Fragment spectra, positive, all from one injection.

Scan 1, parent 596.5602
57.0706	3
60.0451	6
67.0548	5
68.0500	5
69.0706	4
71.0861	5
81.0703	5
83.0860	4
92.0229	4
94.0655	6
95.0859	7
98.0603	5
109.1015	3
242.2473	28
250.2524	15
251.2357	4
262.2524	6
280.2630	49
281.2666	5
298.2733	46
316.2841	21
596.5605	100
Best ion formula, uncertain: C37H74NO4+. Observed at 14.7 min.

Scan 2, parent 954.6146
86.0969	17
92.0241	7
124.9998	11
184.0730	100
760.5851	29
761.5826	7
Fragments with one fitting formula: 92.0241 C4H2N3+, 86.0969 C5H12N+. No confident formula. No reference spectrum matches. Observed at 14.8 min.

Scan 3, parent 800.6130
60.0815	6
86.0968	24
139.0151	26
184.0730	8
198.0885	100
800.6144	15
[M]+ of C45H87NO8P; a weak lead is CCCCCCCCC=CCCCCCCCC(=O)OCC(COP(=O)(OC)OCC[N+](C)(C)C)OC(=O)CCCCCCCC=CCCCCCCCC or something close to it. Class: Glycerophospholipids. (p = 0.59). Observed at 14.8 min.
Peak formulas, by exact mass: m/z 800.6144 C45H87NO8P+ precursor | m/z 198.0885 C6H17NO4P+ | m/z 184.0730 C5H15NO4P+ | m/z 139.0151 C3H8O4P+ | m/z 86.0968 C5H12N+ | m/z 60.0815 C3H10N+
Candidates for C45H87NO8P [M]+, with the chance of each: CCCCCCCCC=CCCCCCCCC(=O)OCC(COP(=O)(OC)OCC[N+](C)(C)C)OC(=O)CCCCCCCC=CCCCCCCCC 0.59 | not listed 0.41

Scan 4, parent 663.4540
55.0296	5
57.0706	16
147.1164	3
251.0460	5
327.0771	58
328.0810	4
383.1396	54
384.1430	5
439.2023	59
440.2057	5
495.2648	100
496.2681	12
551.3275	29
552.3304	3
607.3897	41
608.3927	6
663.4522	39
Composition C42H64O4P+; not identified further. Observed at 14.9 min.

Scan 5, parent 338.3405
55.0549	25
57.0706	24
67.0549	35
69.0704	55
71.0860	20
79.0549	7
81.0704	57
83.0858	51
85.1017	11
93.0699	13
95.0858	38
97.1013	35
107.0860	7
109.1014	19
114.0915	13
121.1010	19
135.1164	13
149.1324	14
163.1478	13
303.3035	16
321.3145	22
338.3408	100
Tentatively the lipid FA 22:1 amide (C22H43NO, [M+H]+). (p = 0.57). Observed at 15.0 min.
Peak formulas, by exact mass: m/z 338.3408 C22H44NO+ precursor | m/z 163.1478 C12H19+ | m/z 149.1324 C11H17+ | m/z 135.1164 C10H15+ | m/z 121.1010 C9H13+ | m/z 114.0915 C6H12NO+ | m/z 109.1014 C8H13+ | m/z 107.0860 C8H11+ | m/z 97.1013 C7H13+ | m/z 95.0858 C7H11+ | m/z 93.0699 C7H9+ | m/z 85.1017 C6H13+ | m/z 83.0858 C6H11+ | m/z 81.0704 C6H9+ | m/z 79.0549 C6H7+ | m/z 71.0860 C5H11+ | m/z 69.0704 C5H9+ | m/z 67.0549 C5H7+ | m/z 57.0706 C4H9+ | m/z 55.0549 C4H7+

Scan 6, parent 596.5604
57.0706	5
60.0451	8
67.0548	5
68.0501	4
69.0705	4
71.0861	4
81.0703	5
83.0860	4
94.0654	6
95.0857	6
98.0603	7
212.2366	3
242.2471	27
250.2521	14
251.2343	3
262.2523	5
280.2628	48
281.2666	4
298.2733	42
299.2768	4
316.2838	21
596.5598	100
Best ion formula, uncertain: C37H74NO4+. Observed at 15.0 min.

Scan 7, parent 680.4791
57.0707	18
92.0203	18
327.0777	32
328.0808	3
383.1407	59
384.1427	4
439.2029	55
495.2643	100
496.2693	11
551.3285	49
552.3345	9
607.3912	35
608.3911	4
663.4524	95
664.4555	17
Composition C42H67NO4P+; not identified further. Class: Organic phosphoric acids and derivatives. (p = 0.94). Observed at 15.0 min.
Peak formulas, by exact mass: m/z 607.3912 C38H56O4P+ (loss of C4H11N) | m/z 551.3285 C34H48O4P+ | m/z 439.2029 C26H32O4P+ | m/z 383.1407 C22H24O4P+ | m/z 327.0777 C18H16O4P+ | m/z 57.0707 C4H9+

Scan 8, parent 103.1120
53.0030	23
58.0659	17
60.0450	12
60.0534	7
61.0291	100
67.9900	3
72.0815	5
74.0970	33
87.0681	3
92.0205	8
Fragments with one fitting formula: 74.0970 C4H12N+. No confident formula. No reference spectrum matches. Observed at 15.1 min.

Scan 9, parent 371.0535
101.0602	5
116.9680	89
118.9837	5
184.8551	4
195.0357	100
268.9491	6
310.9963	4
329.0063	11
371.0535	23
Likely metal adduct ion. (p = 0.78). Observed at 15.1 min.

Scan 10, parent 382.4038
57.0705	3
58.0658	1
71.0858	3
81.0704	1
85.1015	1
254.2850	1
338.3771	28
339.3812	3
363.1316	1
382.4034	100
Composition C25H52NO+; not identified further. Observed at 15.1 min.

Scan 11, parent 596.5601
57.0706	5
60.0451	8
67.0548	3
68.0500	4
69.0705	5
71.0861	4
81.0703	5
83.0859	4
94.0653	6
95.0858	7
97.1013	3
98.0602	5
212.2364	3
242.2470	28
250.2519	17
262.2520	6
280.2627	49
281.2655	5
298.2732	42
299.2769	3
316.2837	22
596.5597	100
Best ion formula, uncertain: C37H74NO4+. Observed at 15.1 min.

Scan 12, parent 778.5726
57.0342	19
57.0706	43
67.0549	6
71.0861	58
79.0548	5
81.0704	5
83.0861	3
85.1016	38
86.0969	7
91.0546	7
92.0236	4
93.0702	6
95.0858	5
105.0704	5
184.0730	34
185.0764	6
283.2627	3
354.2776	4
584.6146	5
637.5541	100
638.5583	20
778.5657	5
Best ion formula, uncertain: C45H81NO7P+. Class: Glycerophospholipids. (p = 0.80). Observed at 15.2 min.
Peak formulas, by exact mass: m/z 584.6146 C41H78N+ | m/z 184.0730 C5H15NO4P+ | m/z 105.0704 C8H9+ | m/z 95.0858 C7H11+ | m/z 93.0702 C7H9+ | m/z 91.0546 C7H7+ | m/z 86.0969 C5H12N+ | m/z 85.1016 C6H13+ | m/z 81.0704 C6H9+ | m/z 79.0548 C6H7+ | m/z 71.0861 C5H11+ | m/z 67.0549 C5H7+ | m/z 57.0706 C4H9+ | m/z 57.0342 C3H5O+

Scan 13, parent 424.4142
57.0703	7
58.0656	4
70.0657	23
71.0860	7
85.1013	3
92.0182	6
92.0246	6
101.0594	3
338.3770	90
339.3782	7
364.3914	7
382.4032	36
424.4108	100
Fragments with one fitting formula: 92.0246 C4H2N3+, 71.0860 C5H11+, 70.0657 C4H8N+, 57.0703 C4H9+. Often a marker: 70.0657 (proline immonium); isomers are possible. No confident formula. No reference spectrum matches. Observed at 15.2 min.

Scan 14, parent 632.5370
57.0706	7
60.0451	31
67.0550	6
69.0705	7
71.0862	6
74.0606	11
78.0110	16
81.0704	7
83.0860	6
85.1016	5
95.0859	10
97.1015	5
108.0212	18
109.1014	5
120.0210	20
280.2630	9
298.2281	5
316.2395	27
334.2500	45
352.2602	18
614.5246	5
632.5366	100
Fragments with one fitting formula: 109.1014 C8H13+, 97.1015 C7H13+, 95.0859 C7H11+, 85.1016 C6H13+, 83.0860 C6H11+, 81.0704 C6H9+, 74.0606 C3H8NO+, 71.0862 C5H11+, 69.0705 C5H9+. No confident formula. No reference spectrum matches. Observed at 15.2 min.

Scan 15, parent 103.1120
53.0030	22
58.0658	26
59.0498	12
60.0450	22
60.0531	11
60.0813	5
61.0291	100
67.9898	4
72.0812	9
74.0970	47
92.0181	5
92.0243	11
Fragments with one fitting formula: 74.0970 C4H12N+, 72.0812 C4H10N+. No confident formula. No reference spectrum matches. Observed at 15.2 min.

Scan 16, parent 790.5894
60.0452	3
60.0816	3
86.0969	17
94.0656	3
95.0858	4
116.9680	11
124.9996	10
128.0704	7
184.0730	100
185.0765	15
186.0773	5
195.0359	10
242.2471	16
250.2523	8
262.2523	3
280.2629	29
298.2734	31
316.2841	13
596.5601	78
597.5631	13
Fragments with one fitting formula: 128.0704 C6H10NO2+, 86.0969 C5H12N+. No confident formula. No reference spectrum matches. Observed at 15.2 min.

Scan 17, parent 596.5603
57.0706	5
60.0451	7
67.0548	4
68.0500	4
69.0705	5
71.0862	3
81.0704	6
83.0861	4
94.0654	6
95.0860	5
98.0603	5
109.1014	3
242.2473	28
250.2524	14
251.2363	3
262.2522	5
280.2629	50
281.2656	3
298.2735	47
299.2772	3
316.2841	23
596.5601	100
Best ion formula, uncertain: C37H74NO4+. Observed at 15.3 min.

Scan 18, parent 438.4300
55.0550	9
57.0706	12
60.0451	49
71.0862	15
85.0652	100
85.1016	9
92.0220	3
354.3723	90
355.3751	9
Best ion formula, uncertain: C28H56NO2+. (p = 0.60). Observed at 15.3 min.
Peak formulas, by exact mass: m/z 85.1016 C6H13+ | m/z 85.0652 C5H9O+ | m/z 71.0862 C5H11+ | m/z 60.0451 C2H6NO+ | m/z 57.0706 C4H9+ | m/z 55.0550 C4H7+

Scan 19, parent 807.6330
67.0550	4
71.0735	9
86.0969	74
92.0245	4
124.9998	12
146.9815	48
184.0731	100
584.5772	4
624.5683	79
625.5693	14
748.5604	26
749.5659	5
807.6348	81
Best ion formula, uncertain: C45H89N2NaO6P+. (p = 0.77). Observed at 15.3 min.
Peak formulas, by exact mass: m/z 807.6348 C45H89N2NaO6P+ precursor | m/z 624.5683 C40H75NNaO2+ | m/z 584.5772 C40H74NO+ | m/z 146.9815 C2H5NaO4P+ | m/z 86.0969 C5H12N+ | m/z 67.0550 C5H7+

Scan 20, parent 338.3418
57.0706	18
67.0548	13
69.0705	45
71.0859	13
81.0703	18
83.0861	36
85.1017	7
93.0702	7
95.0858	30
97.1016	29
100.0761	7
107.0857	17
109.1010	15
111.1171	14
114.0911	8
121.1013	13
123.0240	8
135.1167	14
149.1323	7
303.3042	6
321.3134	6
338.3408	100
Likely formula C22H43NO ([M+H]+, ion C22H44NO+). Class: Fatty Acyls. (p = 0.90). Observed at 15.3 min.
Peak formulas, by exact mass: m/z 338.3408 C22H44NO+ precursor | m/z 149.1323 C11H17+ | m/z 135.1167 C10H15+ | m/z 121.1013 C9H13+ | m/z 114.0911 C6H12NO+ | m/z 111.1171 C8H15+ | m/z 109.1010 C8H13+ | m/z 107.0857 C8H11+ | m/z 100.0761 C5H10NO+ | m/z 97.1016 C7H13+ | m/z 95.0858 C7H11+ | m/z 93.0702 C7H9+ | m/z 85.1017 C6H13+ | m/z 83.0861 C6H11+ | m/z 81.0703 C6H9+ | m/z 71.0859 C5H11+ | m/z 69.0705 C5H9+ | m/z 67.0548 C5H7+ | m/z 57.0706 C4H9+

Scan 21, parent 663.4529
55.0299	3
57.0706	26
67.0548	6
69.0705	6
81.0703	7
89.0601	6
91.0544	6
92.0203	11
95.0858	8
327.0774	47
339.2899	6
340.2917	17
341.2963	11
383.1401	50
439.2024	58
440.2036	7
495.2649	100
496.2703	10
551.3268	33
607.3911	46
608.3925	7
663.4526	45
Composition C42H64O4P+; not identified further. Observed at 15.3 min.

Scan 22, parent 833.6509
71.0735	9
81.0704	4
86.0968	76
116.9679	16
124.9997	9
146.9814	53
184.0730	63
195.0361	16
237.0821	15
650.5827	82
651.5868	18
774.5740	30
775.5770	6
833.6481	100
Composition C47H91N2NaO6P+; not identified further. Class: Sphingolipids. (p = 0.99). Observed at 15.3 min.
Peak formulas, by exact mass: m/z 833.6481 C47H91N2NaO6P+ precursor | m/z 86.0968 C5H12N+ | m/z 81.0704 C6H9+

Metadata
Species: Homo sapiens
Acquired on: Q-Exactive MS
Study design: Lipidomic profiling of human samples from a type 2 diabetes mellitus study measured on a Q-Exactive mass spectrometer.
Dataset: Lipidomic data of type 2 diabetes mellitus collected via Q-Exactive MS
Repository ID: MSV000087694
